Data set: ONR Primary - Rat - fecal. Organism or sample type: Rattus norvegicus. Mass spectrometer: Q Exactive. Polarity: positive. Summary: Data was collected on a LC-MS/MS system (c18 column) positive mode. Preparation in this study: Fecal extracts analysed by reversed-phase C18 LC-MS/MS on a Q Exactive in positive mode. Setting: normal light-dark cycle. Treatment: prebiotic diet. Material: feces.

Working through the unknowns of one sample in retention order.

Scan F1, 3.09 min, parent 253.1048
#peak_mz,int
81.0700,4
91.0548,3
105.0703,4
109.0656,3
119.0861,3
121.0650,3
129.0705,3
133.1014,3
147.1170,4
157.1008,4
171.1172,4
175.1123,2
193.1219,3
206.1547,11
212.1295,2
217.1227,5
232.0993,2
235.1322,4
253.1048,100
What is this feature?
Tentative composition C11H18NaO5+. Another ion of the same compound would help confirm this.

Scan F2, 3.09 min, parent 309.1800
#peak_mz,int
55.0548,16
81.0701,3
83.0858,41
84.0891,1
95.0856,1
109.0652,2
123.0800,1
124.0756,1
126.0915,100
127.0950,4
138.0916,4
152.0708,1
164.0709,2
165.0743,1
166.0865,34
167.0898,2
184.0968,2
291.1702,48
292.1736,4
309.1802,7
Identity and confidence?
Mass differences fit H2O to 291.1702. Tentative formulas, best first: C16H25N2O4+ (85% of fragment height). Top candidate: [M+H]+ of C16H24N2O4. If C16H25N2O4+: assigned ions: 291.1702 C16H23N2O3+, 166.0865 C9H12NO2+, 126.0915 C7H12NO+, 83.0858 C6H11+, 55.0548 C4H7+.

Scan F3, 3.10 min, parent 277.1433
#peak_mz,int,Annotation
58.0657,19,
81.0702,2,
91.0544,100,C7H7+
93.0707,2,
95.0859,2,
107.0855,3,
163.0757,16,C10H11O2+
171.1173,3,
181.1012,3,
186.1493,47,
213.1281,3,
217.1229,3,
231.1389,3,
241.1224,3,
258.1705,3,
259.1339,5,C16H19O3+ loss of H2O
277.1429,14,C16H21O4+ (precursor)
What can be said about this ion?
The ion is C16H21O4+. This scan alone may not settle the call.
